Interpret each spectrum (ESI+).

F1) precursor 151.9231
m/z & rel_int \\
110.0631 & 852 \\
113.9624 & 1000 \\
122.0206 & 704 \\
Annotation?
Reads as inorganic or metal-containing ion. A better scan would help confirm this. RT 0.1 min. CE 15.

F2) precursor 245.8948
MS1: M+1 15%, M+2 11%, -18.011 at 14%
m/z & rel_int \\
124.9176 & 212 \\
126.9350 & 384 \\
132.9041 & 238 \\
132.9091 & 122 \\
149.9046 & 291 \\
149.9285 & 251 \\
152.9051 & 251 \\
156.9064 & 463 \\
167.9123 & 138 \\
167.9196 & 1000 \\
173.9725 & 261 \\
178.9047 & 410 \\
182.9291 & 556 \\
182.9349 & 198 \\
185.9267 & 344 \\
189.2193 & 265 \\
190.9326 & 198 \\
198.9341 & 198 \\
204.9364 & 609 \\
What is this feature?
Reads as inorganic or metal-containing ion. A better scan would help confirm this. RT 0.1 min. CE 15.

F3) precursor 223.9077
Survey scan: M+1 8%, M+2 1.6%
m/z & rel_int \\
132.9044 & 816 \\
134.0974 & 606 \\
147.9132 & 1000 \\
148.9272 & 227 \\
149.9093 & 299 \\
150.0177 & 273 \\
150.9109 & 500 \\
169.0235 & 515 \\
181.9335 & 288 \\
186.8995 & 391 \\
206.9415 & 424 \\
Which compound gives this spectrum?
Reads as inorganic or metal-containing ion. A better scan would help confirm this. RT 0.1 min. CE 15.

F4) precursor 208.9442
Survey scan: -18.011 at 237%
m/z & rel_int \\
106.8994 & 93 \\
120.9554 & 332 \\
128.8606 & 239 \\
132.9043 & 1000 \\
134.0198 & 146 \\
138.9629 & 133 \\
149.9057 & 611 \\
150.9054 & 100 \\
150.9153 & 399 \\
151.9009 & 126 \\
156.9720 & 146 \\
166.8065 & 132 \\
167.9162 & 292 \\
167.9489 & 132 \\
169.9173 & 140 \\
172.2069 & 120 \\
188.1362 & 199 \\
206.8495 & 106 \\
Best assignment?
Reads as inorganic or metal-containing ion. A better scan would help confirm this. RT 0.2 min. CE 15.

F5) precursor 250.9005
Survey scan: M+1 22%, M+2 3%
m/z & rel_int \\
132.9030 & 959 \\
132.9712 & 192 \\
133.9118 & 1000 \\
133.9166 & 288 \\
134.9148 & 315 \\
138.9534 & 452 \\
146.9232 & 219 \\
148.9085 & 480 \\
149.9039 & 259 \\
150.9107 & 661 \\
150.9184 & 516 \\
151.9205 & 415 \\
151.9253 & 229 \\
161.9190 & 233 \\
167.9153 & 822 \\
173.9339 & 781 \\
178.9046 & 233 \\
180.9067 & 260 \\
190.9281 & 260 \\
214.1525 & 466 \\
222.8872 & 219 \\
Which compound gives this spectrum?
Reads as inorganic or metal-containing ion. A better scan would help confirm this. RT 0.3 min. CE 15.

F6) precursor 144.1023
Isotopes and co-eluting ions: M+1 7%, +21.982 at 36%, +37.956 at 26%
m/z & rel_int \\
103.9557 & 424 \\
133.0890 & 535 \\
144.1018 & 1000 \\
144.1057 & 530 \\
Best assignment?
The ion is C7H14NO2+. A better scan would help confirm this. RT 0.4 min. CE 15.

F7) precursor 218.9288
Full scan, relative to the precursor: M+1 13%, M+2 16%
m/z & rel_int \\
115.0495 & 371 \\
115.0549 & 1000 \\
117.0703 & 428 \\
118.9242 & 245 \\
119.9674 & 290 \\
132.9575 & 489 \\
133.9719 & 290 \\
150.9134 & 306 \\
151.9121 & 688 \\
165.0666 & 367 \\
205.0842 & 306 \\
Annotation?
Unknown. RT 0.5 min. CE 15.

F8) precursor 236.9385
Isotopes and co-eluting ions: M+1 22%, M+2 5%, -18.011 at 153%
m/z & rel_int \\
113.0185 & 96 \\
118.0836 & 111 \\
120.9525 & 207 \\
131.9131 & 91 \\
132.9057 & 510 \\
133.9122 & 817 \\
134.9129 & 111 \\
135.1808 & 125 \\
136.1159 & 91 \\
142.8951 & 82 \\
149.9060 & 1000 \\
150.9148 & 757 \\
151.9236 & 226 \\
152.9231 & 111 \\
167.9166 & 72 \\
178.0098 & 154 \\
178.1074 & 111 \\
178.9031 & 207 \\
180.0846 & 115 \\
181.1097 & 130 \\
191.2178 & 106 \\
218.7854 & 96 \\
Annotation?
Reads as inorganic or metal-containing ion. A better scan would help confirm this. RT 0.5 min. CE 15.

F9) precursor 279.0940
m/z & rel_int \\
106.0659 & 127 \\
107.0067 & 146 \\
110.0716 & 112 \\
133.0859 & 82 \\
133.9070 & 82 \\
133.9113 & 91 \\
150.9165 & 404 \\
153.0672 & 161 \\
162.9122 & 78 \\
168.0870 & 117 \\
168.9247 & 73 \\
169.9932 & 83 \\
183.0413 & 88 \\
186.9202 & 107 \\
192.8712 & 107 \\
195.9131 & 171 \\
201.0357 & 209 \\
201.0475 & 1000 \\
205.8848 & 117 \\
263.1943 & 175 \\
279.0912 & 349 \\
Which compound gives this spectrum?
Likely Triphenylphosphine oxide, O=P(c1ccccc1)(c1ccccc1)c1ccccc1 (C18H15OP, [M+H]+). Much of the strong signal is not assigned to this ion. The spectrum may be mixed. RT 0.6 min. CE 15.

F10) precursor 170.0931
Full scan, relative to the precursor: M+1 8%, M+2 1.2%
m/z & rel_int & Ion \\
101.0181 & 79 &  \\
104.0756 & 90 &  \\
106.9066 & 112 &  \\
109.0769 & 1000 & C6H9N2+ loss of CH3NO2 \\
113.9872 & 75 &  \\
119.8813 & 75 &  \\
119.9435 & 85 &  \\
123.0633 & 77 &  \\
124.0772 & 78 &  \\
124.0861 & 101 & C6H10N3+ loss of CH2O2 \\
124.1152 & 78 &  \\
125.0710 & 315 & C6H9N2O+ loss of CH3NO \\
127.1027 & 61 &  \\
131.0365 & 99 &  \\
138.0537 & 68 &  \\
143.9737 & 63 &  \\
152.1779 & 73 &  \\
157.0309 & 211 &  \\
157.9428 & 87 &  \\
163.1209 & 247 &  \\
164.8741 & 133 &  \\
170.0930 & 674 & precursor \\
Identity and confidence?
Likely formula C7H11N3O2 ([M+H]+, ion C7H12N3O2+). RT 0.6 min. CE 15.
Candidates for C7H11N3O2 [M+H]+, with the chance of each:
Ipronidazole, CC(C)c1ncc([N+](=O)[O-])n1C: 34%
4-[(2R)-2-aminopropyl]imidazole-1-carboxylic acid, CC(N)Cc1cn(C(=O)O)cn1: 6%
1-Methyl-L-histidine, Cn1cnc(CC(N)C(=O)O)c1: 3%
other: 57%

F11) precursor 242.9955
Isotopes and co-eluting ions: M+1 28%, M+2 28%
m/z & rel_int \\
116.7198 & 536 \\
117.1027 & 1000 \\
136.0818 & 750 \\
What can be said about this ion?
Reads as inorganic or metal-containing ion. A better scan would help confirm this. RT 0.7 min. CE 15.

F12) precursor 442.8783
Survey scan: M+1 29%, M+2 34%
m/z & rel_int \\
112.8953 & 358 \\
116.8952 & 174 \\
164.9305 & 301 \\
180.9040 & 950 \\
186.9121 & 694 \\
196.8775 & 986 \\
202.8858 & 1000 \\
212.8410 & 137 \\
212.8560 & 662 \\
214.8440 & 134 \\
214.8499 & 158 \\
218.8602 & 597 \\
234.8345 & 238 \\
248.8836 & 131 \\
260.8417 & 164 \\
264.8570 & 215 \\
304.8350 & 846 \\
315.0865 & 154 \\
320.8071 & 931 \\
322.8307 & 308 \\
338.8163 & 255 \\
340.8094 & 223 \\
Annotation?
Reads as inorganic or metal-containing ion. A better scan would help confirm this. RT 0.7 min. CE 15.

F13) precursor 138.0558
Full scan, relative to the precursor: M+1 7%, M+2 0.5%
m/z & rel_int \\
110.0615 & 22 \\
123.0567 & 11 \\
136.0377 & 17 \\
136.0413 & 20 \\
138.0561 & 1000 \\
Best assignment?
The ion is C7H8NO2+. RT 0.7 min. CE 15.

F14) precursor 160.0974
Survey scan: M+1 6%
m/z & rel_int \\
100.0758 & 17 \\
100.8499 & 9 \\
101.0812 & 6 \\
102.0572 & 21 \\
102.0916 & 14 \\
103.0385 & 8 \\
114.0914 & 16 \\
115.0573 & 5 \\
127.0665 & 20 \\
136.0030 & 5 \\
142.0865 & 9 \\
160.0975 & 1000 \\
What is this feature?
The ion is C7H14NO3+. A better scan would help confirm this. RT 0.7 min. CE 15.

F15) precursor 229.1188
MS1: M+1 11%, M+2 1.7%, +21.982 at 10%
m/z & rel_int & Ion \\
110.0982 & 200 &  \\
111.1172 & 102 & C8H15+ \\
114.0550 & 88 & C5H8NO2+ \\
114.0678 & 177 &  \\
115.0587 & 130 &  \\
118.0866 & 158 & C5H12NO2+ \\
123.0936 & 74 &  \\
125.1103 & 88 &  \\
126.0931 & 125 &  \\
128.0712 & 83 & C6H10NO2+ \\
132.0620 & 171 &  \\
132.0665 & 1000 & C5H10NO3+ loss of C5H7NO \\
134.0961 & 98 & C9H12N+ loss of CH5NO4 \\
134.8921 & 105 &  \\
145.0839 & 84 &  \\
163.0871 & 121 & C9H11N2O+ loss of CH6O3 \\
172.0688 & 88 &  \\
179.9966 & 130 &  \\
184.1067 & 153 &  \\
187.1431 & 177 &  \\
211.1102 & 158 &  \\
221.8836 & 88 &  \\
What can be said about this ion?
Likely formula C10H16N2O4 ([M+H]+, ion C10H17N2O4+). A better scan would help confirm this. RT 0.8 min. CE 15.

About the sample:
MS platform: Waters SYNAPT G2-S
